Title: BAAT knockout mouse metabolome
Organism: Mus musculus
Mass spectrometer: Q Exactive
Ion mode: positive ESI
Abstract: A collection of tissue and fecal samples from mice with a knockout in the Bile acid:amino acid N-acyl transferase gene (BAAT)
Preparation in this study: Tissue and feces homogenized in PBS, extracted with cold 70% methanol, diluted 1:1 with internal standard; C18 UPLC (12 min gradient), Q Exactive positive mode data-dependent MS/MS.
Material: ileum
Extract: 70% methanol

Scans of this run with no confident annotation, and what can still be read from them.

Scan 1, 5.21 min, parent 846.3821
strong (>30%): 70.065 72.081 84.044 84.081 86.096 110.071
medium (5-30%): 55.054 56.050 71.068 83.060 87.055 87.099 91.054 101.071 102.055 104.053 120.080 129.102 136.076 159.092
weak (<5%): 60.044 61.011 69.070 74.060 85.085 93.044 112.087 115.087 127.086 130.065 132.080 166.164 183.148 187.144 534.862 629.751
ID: Fragments with one fitting formula: 159.092 C10H11N2+, 136.076 C8H10NO+, 129.102 C6H13N2O+, 120.080 C8H10N+, 110.071 C5H8N3+, 102.055 C4H8NO2+, 101.071 C4H9N2O+, 91.054 C7H7+, 87.055 C3H7N2O+, 86.096 C5H12N+, 84.081 C5H10N+, 84.044 C4H6NO+, 83.060 C4H7N2+, 72.081 C4H10N+, 70.065 C4H8N+, 56.050 C3H6N+, 55.054 C4H7+. Commonly read as 136.076 (tyrosine immonium), 120.080 (phenylalanine immonium), 110.071 (histidine immonium), though other structures fit.

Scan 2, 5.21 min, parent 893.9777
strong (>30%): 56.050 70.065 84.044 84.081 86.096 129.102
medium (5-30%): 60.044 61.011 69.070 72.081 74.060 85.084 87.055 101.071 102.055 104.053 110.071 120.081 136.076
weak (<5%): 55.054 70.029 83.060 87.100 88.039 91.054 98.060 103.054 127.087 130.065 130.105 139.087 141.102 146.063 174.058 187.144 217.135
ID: Fragments with one fitting formula: 136.076 C8H10NO+, 129.102 C6H13N2O+, 120.081 C8H10N+, 110.071 C5H8N3+, 102.055 C4H8NO2+, 101.071 C4H9N2O+, 87.055 C3H7N2O+, 86.096 C5H12N+, 84.081 C5H10N+, 84.044 C4H6NO+, 74.060 C3H8NO+, 72.081 C4H10N+, 70.065 C4H8N+, 69.070 C5H9+, 60.044 C2H6NO+, 56.050 C3H6N+. Commonly read as 120.081 (phenylalanine immonium), 110.071 (histidine immonium), 86.096 (leucine or isoleucine immonium), though other structures fit.

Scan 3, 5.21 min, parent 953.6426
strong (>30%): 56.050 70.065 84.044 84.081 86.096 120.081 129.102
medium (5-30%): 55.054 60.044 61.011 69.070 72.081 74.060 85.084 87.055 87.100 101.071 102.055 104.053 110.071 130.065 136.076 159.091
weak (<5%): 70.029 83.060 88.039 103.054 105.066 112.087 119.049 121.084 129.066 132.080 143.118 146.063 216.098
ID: Fragments with one fitting formula: 159.091 C10H11N2+, 136.076 C8H10NO+, 130.065 C9H8N+, 129.102 C6H13N2O+, 120.081 C8H10N+, 110.071 C5H8N3+, 102.055 C4H8NO2+, 101.071 C4H9N2O+, 87.055 C3H7N2O+, 86.096 C5H12N+, 84.081 C5H10N+, 84.044 C4H6NO+, 74.060 C3H8NO+, 72.081 C4H10N+, 70.065 C4H8N+, 69.070 C5H9+, 60.044 C2H6NO+, 56.050 C3H6N+, 55.054 C4H7+. Commonly read as 136.076 (tyrosine immonium), 120.081 (phenylalanine immonium), 110.071 (histidine immonium), though other structures fit.

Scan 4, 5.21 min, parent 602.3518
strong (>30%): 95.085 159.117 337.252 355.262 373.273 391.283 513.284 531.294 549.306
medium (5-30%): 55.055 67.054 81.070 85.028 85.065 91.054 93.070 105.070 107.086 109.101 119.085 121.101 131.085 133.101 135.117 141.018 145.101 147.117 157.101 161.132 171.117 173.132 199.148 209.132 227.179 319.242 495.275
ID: Composition C30H52NO11+; not identified further. Likely class: Steroids and steroid derivatives.
Annotated peaks: 55.055 C4H7+; 67.054 C5H7+; 81.070 C6H9+; 85.028 C4H5O2+; 85.065 C5H9O+; 91.054 C7H7+; 93.070 C7H9+; 95.085 C7H11+; 105.070 C8H9+; 107.086 C8H11+; 109.101 C8H13+; 119.085 C9H11+; 121.101 C9H13+; 131.085 C10H11+; 133.101 C10H13+; 135.117 C10H15+; 141.018 C6H5O4+; 145.101 C11H13+; 147.117 C11H15+; 157.101 C12H13+; 159.117 C12H15+; 161.132 C12H17+; 171.117 C13H15+; 173.132 C13H17+; 199.148 C15H19+; 209.132 C16H17+; 227.179 C17H23+; 319.242 C24H31+; 373.273 C24H37O3+; 391.283 C24H39O4+; 513.284 C30H41O7+; 531.294 C30H43O8+; 549.306 C30H45O9+

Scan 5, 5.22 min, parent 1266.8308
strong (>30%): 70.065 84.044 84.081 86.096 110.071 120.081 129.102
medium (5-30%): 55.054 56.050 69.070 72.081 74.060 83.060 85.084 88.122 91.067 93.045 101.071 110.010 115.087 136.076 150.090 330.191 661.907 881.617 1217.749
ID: Fragments with one fitting formula: 136.076 C8H10NO+, 129.102 C6H13N2O+, 120.081 C8H10N+, 115.087 C5H11N2O+, 110.071 C5H8N3+, 101.071 C4H9N2O+, 93.045 C5H5N2+, 86.096 C5H12N+, 84.081 C5H10N+, 84.044 C4H6NO+, 83.060 C4H7N2+, 74.060 C3H8NO+, 72.081 C4H10N+, 70.065 C4H8N+, 69.070 C5H9+, 56.050 C3H6N+, 55.054 C4H7+. Commonly read as 136.076 (tyrosine immonium), 120.081 (phenylalanine immonium), 110.071 (histidine immonium), though other structures fit.

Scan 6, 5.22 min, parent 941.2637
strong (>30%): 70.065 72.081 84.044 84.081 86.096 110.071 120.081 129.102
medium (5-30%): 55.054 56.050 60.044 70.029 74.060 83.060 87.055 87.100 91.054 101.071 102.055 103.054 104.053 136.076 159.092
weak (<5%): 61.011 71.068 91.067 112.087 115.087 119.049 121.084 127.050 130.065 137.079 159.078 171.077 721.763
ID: Fragments with one fitting formula: 159.092 C10H11N2+, 136.076 C8H10NO+, 129.102 C6H13N2O+, 120.081 C8H10N+, 110.071 C5H8N3+, 103.054 C8H7+, 102.055 C4H8NO2+, 101.071 C4H9N2O+, 91.054 C7H7+, 87.055 C3H7N2O+, 86.096 C5H12N+, 84.081 C5H10N+, 84.044 C4H6NO+, 83.060 C4H7N2+, 74.060 C3H8NO+, 72.081 C4H10N+, 70.065 C4H8N+, 70.029 C3H4NO+, 60.044 C2H6NO+, 56.050 C3H6N+, 55.054 C4H7+. Commonly read as 136.076 (tyrosine immonium), 120.081 (phenylalanine immonium), 110.071 (histidine immonium), though other structures fit.

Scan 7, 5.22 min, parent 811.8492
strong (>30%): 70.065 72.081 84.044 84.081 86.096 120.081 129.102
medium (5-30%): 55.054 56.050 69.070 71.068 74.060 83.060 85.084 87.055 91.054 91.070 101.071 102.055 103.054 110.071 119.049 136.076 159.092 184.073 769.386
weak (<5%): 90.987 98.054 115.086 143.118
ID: Fragments with one fitting formula: 159.092 C10H11N2+, 136.076 C8H10NO+, 129.102 C6H13N2O+, 120.081 C8H10N+, 110.071 C5H8N3+, 103.054 C8H7+, 102.055 C4H8NO2+, 101.071 C4H9N2O+, 91.054 C7H7+, 87.055 C3H7N2O+, 86.096 C5H12N+, 84.081 C5H10N+, 84.044 C4H6NO+, 83.060 C4H7N2+, 74.060 C3H8NO+, 72.081 C4H10N+, 70.065 C4H8N+, 69.070 C5H9+, 56.050 C3H6N+, 55.054 C4H7+. Commonly read as 136.076 (tyrosine immonium), 120.081 (phenylalanine immonium), 110.071 (histidine immonium), though other structures fit.

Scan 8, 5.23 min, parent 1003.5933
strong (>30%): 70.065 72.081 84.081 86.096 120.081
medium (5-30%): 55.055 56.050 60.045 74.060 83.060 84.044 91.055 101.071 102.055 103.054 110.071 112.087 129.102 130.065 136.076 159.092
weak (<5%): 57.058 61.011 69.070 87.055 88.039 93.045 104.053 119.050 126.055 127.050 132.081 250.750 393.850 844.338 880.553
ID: Fragments with one fitting formula: 159.092 C10H11N2+, 136.076 C8H10NO+, 130.065 C9H8N+, 129.102 C6H13N2O+, 120.081 C8H10N+, 112.087 C5H10N3+, 110.071 C5H8N3+, 103.054 C8H7+, 102.055 C4H8NO2+, 101.071 C4H9N2O+, 91.055 C7H7+, 86.096 C5H12N+, 84.081 C5H10N+, 84.044 C4H6NO+, 83.060 C4H7N2+, 74.060 C3H8NO+, 72.081 C4H10N+, 70.065 C4H8N+, 60.045 C2H6NO+, 56.050 C3H6N+, 55.055 C4H7+. Commonly read as 136.076 (tyrosine immonium), 120.081 (phenylalanine immonium), 110.071 (histidine immonium), though other structures fit.

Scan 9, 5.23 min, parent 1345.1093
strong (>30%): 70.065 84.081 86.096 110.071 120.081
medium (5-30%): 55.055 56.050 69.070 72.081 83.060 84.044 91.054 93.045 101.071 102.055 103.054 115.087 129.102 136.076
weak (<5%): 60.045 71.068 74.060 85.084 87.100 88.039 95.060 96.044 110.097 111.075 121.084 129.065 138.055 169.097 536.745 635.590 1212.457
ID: Fragments with one fitting formula: 136.076 C8H10NO+, 129.102 C6H13N2O+, 120.081 C8H10N+, 115.087 C5H11N2O+, 110.071 C5H8N3+, 103.054 C8H7+, 102.055 C4H8NO2+, 101.071 C4H9N2O+, 93.045 C5H5N2+, 91.054 C7H7+, 86.096 C5H12N+, 84.081 C5H10N+, 84.044 C4H6NO+, 83.060 C4H7N2+, 72.081 C4H10N+, 70.065 C4H8N+, 69.070 C5H9+, 56.050 C3H6N+, 55.055 C4H7+. Commonly read as 136.076 (tyrosine immonium), 120.081 (phenylalanine immonium), 110.071 (histidine immonium), though other structures fit.

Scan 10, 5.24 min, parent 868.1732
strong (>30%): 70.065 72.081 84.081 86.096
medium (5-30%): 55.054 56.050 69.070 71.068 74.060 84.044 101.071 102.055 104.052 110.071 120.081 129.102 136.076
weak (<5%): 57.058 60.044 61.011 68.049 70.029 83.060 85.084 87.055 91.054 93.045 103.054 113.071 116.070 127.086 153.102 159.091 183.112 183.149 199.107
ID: Fragments with one fitting formula: 136.076 C8H10NO+, 129.102 C6H13N2O+, 120.081 C8H10N+, 110.071 C5H8N3+, 102.055 C4H8NO2+, 101.071 C4H9N2O+, 86.096 C5H12N+, 84.081 C5H10N+, 84.044 C4H6NO+, 74.060 C3H8NO+, 72.081 C4H10N+, 70.065 C4H8N+, 69.070 C5H9+, 56.050 C3H6N+, 55.054 C4H7+. Commonly read as 120.081 (phenylalanine immonium), 110.071 (histidine immonium), 86.096 (leucine or isoleucine immonium), though other structures fit.

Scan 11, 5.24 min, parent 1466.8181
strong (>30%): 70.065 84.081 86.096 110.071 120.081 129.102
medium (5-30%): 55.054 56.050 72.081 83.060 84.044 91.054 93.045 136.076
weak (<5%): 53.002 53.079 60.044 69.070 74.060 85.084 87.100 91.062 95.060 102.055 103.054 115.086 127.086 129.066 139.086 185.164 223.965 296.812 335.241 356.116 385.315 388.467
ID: Fragments with one fitting formula: 136.076 C8H10NO+, 129.102 C6H13N2O+, 120.081 C8H10N+, 110.071 C5H8N3+, 93.045 C5H5N2+, 91.054 C7H7+, 86.096 C5H12N+, 84.081 C5H10N+, 84.044 C4H6NO+, 83.060 C4H7N2+, 72.081 C4H10N+, 70.065 C4H8N+, 56.050 C3H6N+, 55.054 C4H7+. Commonly read as 136.076 (tyrosine immonium), 120.081 (phenylalanine immonium), 110.071 (histidine immonium), though other structures fit.

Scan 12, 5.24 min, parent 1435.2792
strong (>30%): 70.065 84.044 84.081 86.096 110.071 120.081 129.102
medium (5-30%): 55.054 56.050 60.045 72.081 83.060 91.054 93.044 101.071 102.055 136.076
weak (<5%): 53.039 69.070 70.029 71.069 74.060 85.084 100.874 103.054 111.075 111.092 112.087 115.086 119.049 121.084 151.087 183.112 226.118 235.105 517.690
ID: Fragments with one fitting formula: 136.076 C8H10NO+, 129.102 C6H13N2O+, 120.081 C8H10N+, 110.071 C5H8N3+, 102.055 C4H8NO2+, 101.071 C4H9N2O+, 93.044 C5H5N2+, 91.054 C7H7+, 86.096 C5H12N+, 84.081 C5H10N+, 84.044 C4H6NO+, 83.060 C4H7N2+, 72.081 C4H10N+, 70.065 C4H8N+, 60.045 C2H6NO+, 56.050 C3H6N+, 55.054 C4H7+. Commonly read as 136.076 (tyrosine immonium), 120.081 (phenylalanine immonium), 110.071 (histidine immonium), though other structures fit.

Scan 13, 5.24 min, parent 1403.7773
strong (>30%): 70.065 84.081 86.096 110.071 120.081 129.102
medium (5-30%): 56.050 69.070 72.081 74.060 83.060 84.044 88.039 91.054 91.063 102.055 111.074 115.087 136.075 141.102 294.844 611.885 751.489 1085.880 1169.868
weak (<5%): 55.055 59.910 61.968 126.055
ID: Fragments with one fitting formula: 136.075 C8H10NO+, 129.102 C6H13N2O+, 120.081 C8H10N+, 115.087 C5H11N2O+, 110.071 C5H8N3+, 102.055 C4H8NO2+, 91.054 C7H7+, 88.039 C3H6NO2+, 86.096 C5H12N+, 84.081 C5H10N+, 84.044 C4H6NO+, 83.060 C4H7N2+, 74.060 C3H8NO+, 72.081 C4H10N+, 70.065 C4H8N+, 69.070 C5H9+, 56.050 C3H6N+. Commonly read as 136.075 (tyrosine immonium), 120.081 (phenylalanine immonium), 110.071 (histidine immonium), though other structures fit.

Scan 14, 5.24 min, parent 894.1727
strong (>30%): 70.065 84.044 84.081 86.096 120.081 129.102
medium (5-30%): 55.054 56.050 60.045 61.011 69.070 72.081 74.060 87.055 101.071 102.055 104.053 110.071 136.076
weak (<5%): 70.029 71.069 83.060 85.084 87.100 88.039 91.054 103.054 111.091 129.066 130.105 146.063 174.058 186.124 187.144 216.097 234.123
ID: Fragments with one fitting formula: 136.076 C8H10NO+, 129.102 C6H13N2O+, 120.081 C8H10N+, 110.071 C5H8N3+, 102.055 C4H8NO2+, 101.071 C4H9N2O+, 87.055 C3H7N2O+, 86.096 C5H12N+, 84.081 C5H10N+, 84.044 C4H6NO+, 74.060 C3H8NO+, 72.081 C4H10N+, 70.065 C4H8N+, 69.070 C5H9+, 60.045 C2H6NO+, 56.050 C3H6N+, 55.054 C4H7+. Commonly read as 120.081 (phenylalanine immonium), 110.071 (histidine immonium), 86.096 (leucine or isoleucine immonium), though other structures fit.

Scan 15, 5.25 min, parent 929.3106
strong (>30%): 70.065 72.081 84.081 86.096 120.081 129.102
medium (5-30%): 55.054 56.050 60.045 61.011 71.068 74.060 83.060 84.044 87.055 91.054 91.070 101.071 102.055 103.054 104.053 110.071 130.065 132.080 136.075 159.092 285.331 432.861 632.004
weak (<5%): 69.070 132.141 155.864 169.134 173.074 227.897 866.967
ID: Fragments with one fitting formula: 159.092 C10H11N2+, 136.075 C8H10NO+, 132.080 C9H10N+, 130.065 C9H8N+, 129.102 C6H13N2O+, 120.081 C8H10N+, 110.071 C5H8N3+, 103.054 C8H7+, 102.055 C4H8NO2+, 101.071 C4H9N2O+, 91.054 C7H7+, 87.055 C3H7N2O+, 86.096 C5H12N+, 84.081 C5H10N+, 84.044 C4H6NO+, 83.060 C4H7N2+, 74.060 C3H8NO+, 72.081 C4H10N+, 70.065 C4H8N+, 60.045 C2H6NO+, 56.050 C3H6N+, 55.054 C4H7+. Commonly read as 136.075 (tyrosine immonium), 120.081 (phenylalanine immonium), 110.071 (histidine immonium), though other structures fit.
